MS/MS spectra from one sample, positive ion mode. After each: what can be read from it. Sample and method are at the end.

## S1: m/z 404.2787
  Mz: 109.996; height: 122
  Mz: 121.102; height: 62; id: C9H13+
  Mz: 197.080; height: 143
  Mz: 206.100; height: 51
  Mz: 208.981; height: 53
  Mz: 209.904; height: 59
  Mz: 312.363; height: 53
  Mz: 343.357; height: 55
  Mz: 359.220; height: 999; id: C22H31O4+ loss of C2H7N
  Mz: 364.285; height: 53
ID: Tentative composition C24H38NO4+. tR 175 s.

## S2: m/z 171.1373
  Mz: 57.069; height: 110; id: C4H9+
  Mz: 57.986; height: 37
  Mz: 67.053; height: 49; id: C5H7+
  Mz: 86.077; height: 35
  Mz: 86.951; height: 36
  Mz: 89.922; height: 36
  Mz: 109.100; height: 187; id: C8H13+ loss of C2H6O2
  Mz: 109.996; height: 113
  Mz: 148.822; height: 35
  Mz: 171.137; height: 999; id: precursor
ID: Tentative composition C10H19O2+. This scan alone may not settle the call. tR 190 s.

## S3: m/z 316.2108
  Mz: 102.091; height: 325; id: C5H12NO+
  Mz: 109.996; height: 47
  Mz: 123.116; height: 116; id: C9H15+
  Mz: 159.065; height: 60; id: C7H11O4+
  Mz: 176.091; height: 105; id: C7H14NO4+
  Mz: 184.169; height: 52; id: C11H22NO+
  Mz: 197.079; height: 33
  Mz: 216.122; height: 999; id: C10H18NO4+
  Mz: 280.262; height: 50
  Mz: 281.247; height: 41
ID: Tentatively COC(=O)CCC(=O)OCCN1C(C)(C)CC(O)CC1(C)C (C16H29NO5, [M+H]+). tR 199 s.
Structure candidates for C16H29NO5 [M+H]+, most likely first: COC(=O)CCC(=O)OCCN1C(C)(C)CC(O)CC1(C)C 0.59; C=C(CC(=O)OC)OOCCN1C(C)(C)CC(O)CC1(C)C 0.07; COC(=O)CCC(=O)OCCN1C(C)(C)CCC(O)C1(C)C 0.05; none of these 0.29

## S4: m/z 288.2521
  Mz: 88.075; height: 105; id: C4H10NO+
  Mz: 106.086; height: 684; id: C4H12NO2+
  Mz: 109.996; height: 96
  Mz: 110.033; height: 37
  Mz: 114.101; height: 32
  Mz: 130.912; height: 33
  Mz: 174.089; height: 34
  Mz: 197.082; height: 83
  Mz: 226.217; height: 39
  Mz: 227.200; height: 999; id: C14H27O2+ loss of C2H7NO
ID: [M+H]+ of C16H33NO3; probably Lauryl diethanolamide, CCCCCCCCCCCC(=O)N(CCO)CCO or a near isomer. Class: Fatty Acyls. tR 201 s.
Structure candidates for C16H33NO3 [M+H]+, most likely first: Lauryl diethanolamide, CCCCCCCCCCCC(=O)N(CCO)CCO 0.83; none of these 0.17

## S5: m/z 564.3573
  Mz: 177.112; height: 244; id: C8H17O4+
  Mz: 221.137; height: 211; id: C10H21O5+
  Mz: 265.164; height: 340; id: C12H25O6+
  Mz: 309.190; height: 450; id: C14H29O7+
  Mz: 353.216; height: 506
  Mz: 397.241; height: 354
  Mz: 441.268; height: 274
  Mz: 459.278; height: 732; id: C20H43O11+
  Mz: 503.304; height: 999; id: C22H47O12+ loss of C2H7NO
  Mz: 529.323; height: 244; id: C24H49O12+ loss of H2O + NH3
ID: Tentatively dodecaethylene glycol, OCCOCCOCCOCCOCCOCCOCCOCCOCCOCCOCCOCCO (C24H50O13, [M+NH4]+). Class: Organooxygen compounds. tR 220 s.
Structure candidates for C24H50O13 [M+NH4]+, most likely first: dodecaethylene glycol, OCCOCCOCCOCCOCCOCCOCCOCCOCCOCCOCCOCCO 0.66; none of these 0.34

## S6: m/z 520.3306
  Mz: 177.111; height: 361; id: C8H17O4+
  Mz: 221.138; height: 262; id: C10H21O5+
  Mz: 265.163; height: 325; id: C12H25O6+
  Mz: 309.190; height: 446
  Mz: 353.216; height: 389
  Mz: 371.227; height: 215; id: C16H35O9+
  Mz: 397.242; height: 311
  Mz: 415.253; height: 755; id: C18H39O10+
  Mz: 459.278; height: 999; id: C20H43O11+ loss of C2H7NO
  Mz: 485.293; height: 304; id: C22H45O11+ loss of H2O + NH3
ID: Tentatively undecaethylene glycol, OCCOCCOCCOCCOCCOCCOCCOCCOCCOCCOCCO (C22H46O12, [M+NH4]+). tR 222 s.
Structure candidates for C22H46O12 [M+NH4]+, most likely first: undecaethylene glycol, OCCOCCOCCOCCOCCOCCOCCOCCOCCOCCOCCO 0.65; none of these 0.35

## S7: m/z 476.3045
  Mz: 133.086; height: 247; id: C6H13O3+
  Mz: 177.111; height: 483; id: C8H17O4+
  Mz: 221.138; height: 372; id: C10H21O5+
  Mz: 265.164; height: 416
  Mz: 309.190; height: 457
  Mz: 327.200; height: 220; id: C14H31O8+
  Mz: 353.216; height: 562
  Mz: 371.226; height: 993; id: C16H35O9+
  Mz: 415.252; height: 999; id: C18H39O10+ loss of C2H7NO
  Mz: 441.268; height: 447; id: C20H41O10+ loss of H2O + NH3
ID: Tentatively decaethylene glycol, OCCOCCOCCOCCOCCOCCOCCOCCOCCOCCO (C20H42O11, [M+NH4]+). Class: Organooxygen compounds. tR 224 s.
Structure candidates for C20H42O11 [M+NH4]+, most likely first: decaethylene glycol, OCCOCCOCCOCCOCCOCCOCCOCCOCCOCCO 0.53; CC(O)OCCOCCOCCOCCOCCOCCOCCOCCOCCO (in silico) 0.05; none of these 0.42

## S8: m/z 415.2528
  Mz: 109.997; height: 163
  Mz: 133.085; height: 827; id: C6H13O3+
  Mz: 177.111; height: 681; id: C8H17O4+
  Mz: 197.081; height: 180
  Mz: 221.138; height: 484; id: C10H21O5+
  Mz: 265.164; height: 298; id: C12H25O6+
  Mz: 283.174; height: 209; id: C12H27O7+
  Mz: 309.191; height: 256; id: C14H29O7+
  Mz: 327.200; height: 863; id: C14H31O8+ loss of C4H8O2
  Mz: 371.227; height: 999; id: C16H35O9+ loss of C2H4O
ID: [M+H]+ of C18H38O10, probably Nonaethylene glycol, OCCOCCOCCOCCOCCOCCOCCOCCOCCO. tR 228 s.
Structure candidates for C18H38O10 [M+H]+, most likely first: Nonaethylene glycol, OCCOCCOCCOCCOCCOCCOCCOCCOCCO 0.77; none of these 0.23

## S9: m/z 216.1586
  Mz: 85.075; height: 60
  Mz: 109.997; height: 143
  Mz: 152.143; height: 386; id: C10H18N+ loss of CH2O2 + H2O
  Mz: 180.138; height: 999; id: C11H18NO+ loss of 2 H2O
  Mz: 197.076; height: 153
ID: Likely formula C11H21NO3 ([M+H]+, ion C11H22NO3+). tR 254 s.

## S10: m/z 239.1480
  Mz: 89.059; height: 381; id: C4H9O2+
  Mz: 91.022; height: 27
  Mz: 109.997; height: 78
  Mz: 133.085; height: 999; id: C6H13O3+
  Mz: 141.972; height: 21
  Mz: 146.040; height: 29
  Mz: 151.096; height: 105; id: C6H15O4+ loss of C4H8O2
  Mz: 177.111; height: 170; id: C8H17O4+ loss of C2H6O2
  Mz: 195.122; height: 148; id: C8H19O5+ loss of C2H4O
  Mz: 197.082; height: 70
ID: [M+H]+ of C10H22O6, probably pentaethylene glycol, OCCOCCOCCOCCOCCO. Class: Organooxygen compounds. tR 262 s.
Structure candidates for C10H22O6 [M+H]+, most likely first: pentaethylene glycol, OCCOCCOCCOCCOCCO 0.87; none of these 0.13

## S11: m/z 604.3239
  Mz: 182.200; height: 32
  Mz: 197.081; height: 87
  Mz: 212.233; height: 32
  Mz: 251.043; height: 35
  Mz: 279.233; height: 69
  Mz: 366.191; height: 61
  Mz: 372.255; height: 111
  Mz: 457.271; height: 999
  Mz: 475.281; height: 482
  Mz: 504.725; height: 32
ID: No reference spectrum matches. Tentative formulas, best first: C29H51NO10P+, score 0.11. Losses from the precursor: C5H7NO3 to 475.281. tR 278 s.

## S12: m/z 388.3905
  Mz: 103.050; height: 49
  Mz: 109.998; height: 120
  Mz: 115.041; height: 54
  Mz: 121.856; height: 58
  Mz: 123.957; height: 51
  Mz: 197.079; height: 148
  Mz: 296.330; height: 999; id: C20H42N+ loss of C7H8
  Mz: 304.018; height: 56
ID: [M]+ of C27H50N; probably N-Benzyldimethylstearyl ammonium, CCCCCCCCCCCCCCCCCC[N+](C)(C)Cc1ccccc1 or a near isomer. tR 282 s.
Structure candidates for C27H50N [M]+, most likely first: N-Benzyldimethylstearyl ammonium, CCCCCCCCCCCCCCCCCC[N+](C)(C)Cc1ccccc1 0.32; none of these 0.68

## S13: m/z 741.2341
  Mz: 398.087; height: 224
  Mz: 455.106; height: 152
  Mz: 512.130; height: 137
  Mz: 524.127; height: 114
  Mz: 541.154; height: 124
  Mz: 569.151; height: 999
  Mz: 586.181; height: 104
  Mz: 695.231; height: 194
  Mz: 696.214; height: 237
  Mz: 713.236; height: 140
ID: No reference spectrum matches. No formula scored well. Losses from the precursor: CO to 713.236, CH3NO to 696.214, CH2O2 to 695.231. tR 286 s.

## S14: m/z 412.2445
  Mz: 109.998; height: 174
  Mz: 184.073; height: 999; id: C5H15NO4P+
  Mz: 197.084; height: 151
  Mz: 208.077; height: 60
  Mz: 280.293; height: 59
  Mz: 292.126; height: 64
  Mz: 335.161; height: 467; id: C15H28O6P+ loss of C3H11NO
  Mz: 365.118; height: 61
  Mz: 387.757; height: 54
ID: A weak lead: LPC 10:0, C18H38NO7P, [M+H]+. tR 292 s.

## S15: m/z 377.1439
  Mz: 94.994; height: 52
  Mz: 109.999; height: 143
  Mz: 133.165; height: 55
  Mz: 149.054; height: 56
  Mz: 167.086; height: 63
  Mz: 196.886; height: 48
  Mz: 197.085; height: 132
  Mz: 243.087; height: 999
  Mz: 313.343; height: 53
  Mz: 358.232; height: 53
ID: Tentatively Riboflavin, Cc1cc2nc3c(=O)[nH]c(=O)nc-3n(CC(O)C(O)C(O)CO)c2cc1C (C17H20N4O6, [M+H]+). Class: Pteridines and derivatives. tR 385 s.
Structure candidates for C17H20N4O6 [M+H]+, most likely first: Riboflavin, Cc1cc2nc3c(=O)[nH]c(=O)nc-3n(CC(O)C(O)C(O)CO)c2cc1C 0.64; Cc1ccc2c(nc3c(=O)[nH]c(=O)nc-3n2CC(O)C(O)C(O)CO)c1C 0.03; none of these 0.33

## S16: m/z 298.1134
  Mz: 71.029; height: 43
  Mz: 110.000; height: 112
  Mz: 117.934; height: 37
  Mz: 152.056; height: 999; id: C5H6N5O+
  Mz: 197.085; height: 109
  Mz: 235.890; height: 46
ID: Tentative composition C11H16N5O5+. tR 417 s.

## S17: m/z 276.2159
  Mz: 76.004; height: 46
  Mz: 110.000; height: 101
  Mz: 128.997; height: 36
  Mz: 136.096; height: 165; id: C5H14NO3+
  Mz: 170.804; height: 44
  Mz: 176.128; height: 999; id: C8H18NO3+
  Mz: 197.079; height: 119
  Mz: 213.233; height: 44
  Mz: 222.093; height: 39
  Mz: 225.043; height: 40
ID: Tentative composition C14H30NO4+. tR 435 s.
Structure candidates for C14H29NO4 [M+H]+, most likely first: CC1(C)CC(O)CC(C)(C)N1CC(O)COCCO (in silico) 0.14; none of these 0.86

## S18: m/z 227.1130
  Mz: 80.942; height: 61
  Mz: 81.935; height: 68
  Mz: 106.953; height: 72
  Mz: 110.001; height: 136
  Mz: 138.102; height: 700; id: C7H12N3+ loss of C2H3NO3
  Mz: 152.051; height: 62
  Mz: 160.071; height: 71; id: C5H10N3O3+ loss of C4H5N
  Mz: 181.107; height: 404; id: C8H13N4O+ loss of CH2O2
  Mz: 182.092; height: 999; id: C8H12N3O2+ loss of CH3NO
  Mz: 197.081; height: 180
ID: Likely formula C9H14N4O3 ([M+H]+, ion C9H15N4O3+). tR 460 s.

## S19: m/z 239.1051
  Mz: 86.943; height: 61
  Mz: 88.904; height: 52
  Mz: 110.000; height: 157
  Mz: 123.010; height: 57; id: C3H7O3S+
  Mz: 131.117; height: 999; id: C6H15N2O+
  Mz: 148.040; height: 61
  Mz: 157.175; height: 55
  Mz: 180.073; height: 49
  Mz: 197.080; height: 155
  Mz: 239.106; height: 164; id: precursor
ID: Tentatively 4-(2-Hydroxyethyl)-1-piperazineethanesulfonic acid, O=S(=O)(O)CCN1CCN(CCO)CC1 (C8H18N2O4S, [M+H]+). tR 462 s.
Structure candidates for C8H18N2O4S [M+H]+, most likely first: 4-(2-Hydroxyethyl)-1-piperazineethanesulfonic acid, O=S(=O)(O)CCN1CCN(CCO)CC1 0.62; none of these 0.38

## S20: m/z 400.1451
  Mz: 110.002; height: 103
  Mz: 113.092; height: 40
  Mz: 136.061; height: 79; id: C5H6N5+
  Mz: 141.035; height: 34
  Mz: 197.079; height: 84
  Mz: 215.113; height: 34
  Mz: 239.105; height: 270; id: C14H13N3O+•
  Mz: 268.103; height: 999; id: C10H14N5O4+
  Mz: 299.101; height: 35
  Mz: 341.013; height: 44
ID: Tentative composition C15H22N5O8+. tR 510 s.
Structure candidates for C15H21N5O8 [M+H]+, most likely first: OCC1OC(Nc2ncnc3c2ncn3C2OC(CO)C(O)C2O)C(O)C1O 0.19; Nc1ncnc2c1ncn2C1OC(COC2OC(CO)C(O)C2O)C(O)C1O 0.11; N=c1c2ncn(C3OC(CO)C(O)C3O)c2ncn1C1OC(CO)C(O)C1O 0.06; Nc1ncnc2c1ncn2C1OC(COC2OCC(O)C(O)C2O)C(O)C1O 0.05; none of these 0.59

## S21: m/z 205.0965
  Mz: 72.920; height: 56
  Mz: 84.098; height: 51
  Mz: 110.002; height: 149
  Mz: 131.115; height: 51
  Mz: 144.079; height: 77; id: C10H10N+ loss of CH3NO2
  Mz: 146.060; height: 999; id: C9H8NO+ loss of C2H5NO
  Mz: 147.839; height: 53
  Mz: 197.076; height: 143
  Mz: 200.965; height: 57
ID: Likely formula C11H12N2O2 ([M+H]+, ion C11H13N2O2+). tR 540 s.

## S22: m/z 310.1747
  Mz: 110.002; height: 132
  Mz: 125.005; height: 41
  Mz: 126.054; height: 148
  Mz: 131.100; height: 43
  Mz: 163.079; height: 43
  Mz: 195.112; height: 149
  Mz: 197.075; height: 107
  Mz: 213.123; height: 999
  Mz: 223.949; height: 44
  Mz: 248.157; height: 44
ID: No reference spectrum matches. Tentative formulas, best first: C15H24N3O4+, score 0.13. tR 565 s.

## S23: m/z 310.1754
  Mz: 98.059; height: 43; id: C5H8NO+
  Mz: 110.002; height: 28
  Mz: 116.070; height: 34
  Mz: 126.054; height: 130; id: C6H8NO2+
  Mz: 167.117; height: 44; id: C9H15N2O+
  Mz: 195.112; height: 131; id: C10H15N2O2+
  Mz: 197.076; height: 32
  Mz: 213.123; height: 999; id: C10H17N2O3+ loss of C5H7NO
  Mz: 254.122; height: 12
  Mz: 259.312; height: 13
ID: Tentatively Pro-Pro-Pro, O=C(O)C1CCCN1C(=O)C1CCCN1C(=O)C1CCCN1 or a related isomer (C15H23N3O4, [M+H]+). tR 607 s.
Structure candidates for C15H23N3O4 [M+H]+, most likely first: Pro-Pro-Pro, O=C(O)C1CCCN1C(=O)C1CCCN1C(=O)C1CCCN1 0.63; none of these 0.37

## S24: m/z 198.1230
  Mz: 55.944; height: 62
  Mz: 62.050; height: 59
  Mz: 80.028; height: 62
  Mz: 103.979; height: 71
  Mz: 110.002; height: 164
  Mz: 116.038; height: 58
  Mz: 128.903; height: 63
  Mz: 134.167; height: 63
  Mz: 154.133; height: 999; id: C8H16N3+ loss of CO2
  Mz: 182.002; height: 53
ID: Tentative composition C9H16N3O2+. tR 613 s.

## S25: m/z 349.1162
  Mz: 110.002; height: 68
  Mz: 130.049; height: 74; id: C5H8NO3+
  Mz: 142.033; height: 39
  Mz: 171.076; height: 999; id: C7H11N2O3+
  Mz: 197.079; height: 67
  Mz: 227.048; height: 62; id: C9H11N2O3S+
  Mz: 229.064; height: 52; id: C9H13N2O3S+
  Mz: 245.058; height: 181; id: C9H13N2O4S+
  Mz: 257.058; height: 78; id: C10H13N2O4S+ loss of C2H8N2O2
  Mz: 314.079; height: 132; id: C12H16N3O5S+ loss of H2O + NH3
ID: Tentative composition C12H21N4O6S+. tR 632 s.

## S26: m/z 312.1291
  Mz: 110.002; height: 129
  Mz: 179.935; height: 58
  Mz: 180.087; height: 999; id: C7H10N5O+
  Mz: 197.080; height: 161
  Mz: 267.097; height: 105
ID: Likely formula C12H17N5O5 ([M+H]+, ion C12H18N5O5+). tR 654 s.
Structure candidates for C12H17N5O5 [M+H]+, most likely first: N2,N2-Dimethylguanosine, CN(C)c1nc2c(ncn2C2OC(CO)C(O)C2O)c(=O)[nH]1 0.41; OCCNc1ncnc2c1ncn2C1OC(CO)C(O)C1O 0.04; none of these 0.55

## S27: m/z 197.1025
  Mz: 58.068; height: 41
  Mz: 58.070; height: 43
  Mz: 61.958; height: 52
  Mz: 72.093; height: 40
  Mz: 110.003; height: 161
  Mz: 110.071; height: 390; id: C5H8N3+ loss of C3H5NO2
  Mz: 120.928; height: 50
  Mz: 131.997; height: 52
  Mz: 152.081; height: 999; id: C7H10N3O+ loss of CH3NO
  Mz: 164.141; height: 47
ID: Likely formula C8H12N4O2 ([M+H]+, ion C8H13N4O2+). tR 678 s.

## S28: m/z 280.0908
  Mz: 66.955; height: 54
  Mz: 69.019; height: 52
  Mz: 104.106; height: 162; id: C5H14NO+
  Mz: 110.004; height: 117
  Mz: 134.078; height: 55
  Mz: 146.927; height: 61
  Mz: 197.076; height: 143
  Mz: 203.234; height: 55
  Mz: 221.018; height: 999; id: C5H11NaO6P+ loss of C3H9N
ID: Tentatively Glycero-3-phosphocholine, C[N+](C)(C)CCOP(=O)([O-])OCC(O)CO (C8H20NO6P, [M+Na]+). tR 745 s.
Structure candidates for C8H20NO6P [M+Na]+, most likely first: Glycero-3-phosphocholine, C[N+](C)(C)CCOP(=O)([O-])OCC(O)CO 0.64; beta-glycerylphosphocholine, C[N+](C)(C)CCOP(=O)([O-])OC(CO)CO 0.09; none of these 0.27

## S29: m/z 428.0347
  Mz: 110.004; height: 112
  Mz: 115.957; height: 35
  Mz: 136.061; height: 480; id: C5H6N5+
  Mz: 144.055; height: 37
  Mz: 155.027; height: 36
  Mz: 178.163; height: 39
  Mz: 197.079; height: 103
  Mz: 348.069; height: 999; id: C10H15N5O7P+ loss of HPO3
  Mz: 348.389; height: 35
  Mz: 368.654; height: 38
ID: Tentatively Adenosine 5'-diphosphate, Nc1ncnc2c1ncn2C1OC(COP(=O)(O)OP(=O)(O)O)C(O)C1O (C10H15N5O10P2, [M+H]+). tR 758 s.
Structure candidates for C10H15N5O10P2 [M+H]+, most likely first: Adenosine 5'-diphosphate, Nc1ncnc2c1ncn2C1OC(COP(=O)(O)OP(=O)(O)O)C(O)C1O 0.66; Adenosine 3',5'-diphosphate, Nc1ncnc2c1ncn2C1OC(COP(=O)(O)O)C(OP(=O)(O)O)C1O 0.04; none of these 0.30

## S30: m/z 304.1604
  Mz: 110.004; height: 127
  Mz: 129.065; height: 72; id: C5H9N2O2+
  Mz: 158.092; height: 486; id: C6H12N3O2+
  Mz: 175.118; height: 999; id: C6H15N4O2+
  Mz: 197.083; height: 135
  Mz: 210.088; height: 167; id: C9H12N3O3+ loss of C2H10N2O2
  Mz: 238.130; height: 75; id: C10H16N5O2+ loss of CH6O3
  Mz: 256.140; height: 781; id: C10H18N5O3+ loss of CH4O2
  Mz: 268.140; height: 196; id: C11H18N5O3+ loss of 2 H2O
  Mz: 270.109; height: 168
ID: Likely formula C11H21N5O5 ([M+H]+, ion C11H22N5O5+). tR 770 s.

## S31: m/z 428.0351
  Mz: 108.995; height: 60
  Mz: 110.004; height: 103
  Mz: 136.061; height: 566; id: C5H6N5+
  Mz: 167.078; height: 52
  Mz: 197.077; height: 158
  Mz: 202.847; height: 60
  Mz: 217.226; height: 53
  Mz: 286.851; height: 51
  Mz: 348.069; height: 999; id: C10H15N5O7P+ loss of HPO3
ID: Tentatively Adenosine 5'-diphosphate, Nc1ncnc2c1ncn2C1OC(COP(=O)(O)OP(=O)(O)O)C(O)C1O (C10H15N5O10P2, [M+H]+). Class: Purine nucleotides. tR 780 s.
Structure candidates for C10H15N5O10P2 [M+H]+, most likely first: Adenosine 5'-diphosphate, Nc1ncnc2c1ncn2C1OC(COP(=O)(O)OP(=O)(O)O)C(O)C1O 0.66; Adenosine 3',5'-diphosphate, Nc1ncnc2c1ncn2C1OC(COP(=O)(O)O)C(OP(=O)(O)O)C1O 0.04; none of these 0.30

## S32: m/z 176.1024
  Mz: 70.064; height: 317; id: C4H8N+
  Mz: 110.004; height: 139
  Mz: 113.070; height: 659; id: C5H9N2O+ loss of CH5NO2
  Mz: 114.055; height: 165; id: C5H8NO2+ loss of CH6N2O
  Mz: 115.086; height: 999; id: C5H11N2O+ loss of CH3NO2
  Mz: 118.090; height: 50
  Mz: 134.083; height: 52
  Mz: 138.052; height: 54
  Mz: 141.065; height: 205; id: C6H9N2O2+ loss of H2O + NH3
  Mz: 157.992; height: 52
ID: [M+H]+ of C6H13N3O3, probably Citrulline, NC(=O)NCCCC(N)C(=O)O. tR 798 s.
Structure candidates for C6H13N3O3 [M+H]+, most likely first: Citrulline, NC(=O)NCCCC(N)C(=O)O 0.86; none of these 0.14

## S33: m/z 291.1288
  Mz: 110.005; height: 119
  Mz: 115.086; height: 188; id: C5H11N2O+
  Mz: 116.070; height: 415; id: C5H10NO2+
  Mz: 133.097; height: 216; id: C5H13N2O2+
  Mz: 158.055; height: 999; id: C5H8N3O3+
  Mz: 158.092; height: 198; id: C6H12N3O2+
  Mz: 176.066; height: 284; id: C5H10N3O4+
  Mz: 210.086; height: 172; id: C9H12N3O3+ loss of CH7NO3
  Mz: 228.097; height: 792; id: C9H14N3O4+ loss of CH5NO2
  Mz: 246.108; height: 193; id: C9H16N3O5+ loss of CH3NO
ID: [M+H]+ of C10H18N4O6, probably Argininosuccinic acid, N=C(NCCCC(N)C(=O)O)NC(CC(=O)O)C(=O)O. tR 852 s.
Structure candidates for C10H18N4O6 [M+H]+, most likely first: Argininosuccinic acid, N=C(NCCCC(N)C(=O)O)NC(CC(=O)O)C(=O)O 0.72; none of these 0.28

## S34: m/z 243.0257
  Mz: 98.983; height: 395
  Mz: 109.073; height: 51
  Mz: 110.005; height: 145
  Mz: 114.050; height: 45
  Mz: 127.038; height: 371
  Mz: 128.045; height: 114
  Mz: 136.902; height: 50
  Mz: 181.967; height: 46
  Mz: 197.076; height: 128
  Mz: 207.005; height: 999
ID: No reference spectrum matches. Tentative formulas, best first: C6H12O8P+, score 0.41; C11H8NaO5+, score 0.11. Losses from the precursor: 2 H2O to 207.005. tR 854 s.

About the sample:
Sample origin: Schizosaccharomyces pombe
Mass spectrometer: LTQ Orbitrap Classic (Thermo Scientific)
Material: cell extract
Project: MetaboLights MTBLS316 - GNPS Specific biomarkers for stochastic division patterns and starvation-induced quiescence under limited glucose levels in fission yeast
Keywords: Schizosaccharomyces pombe
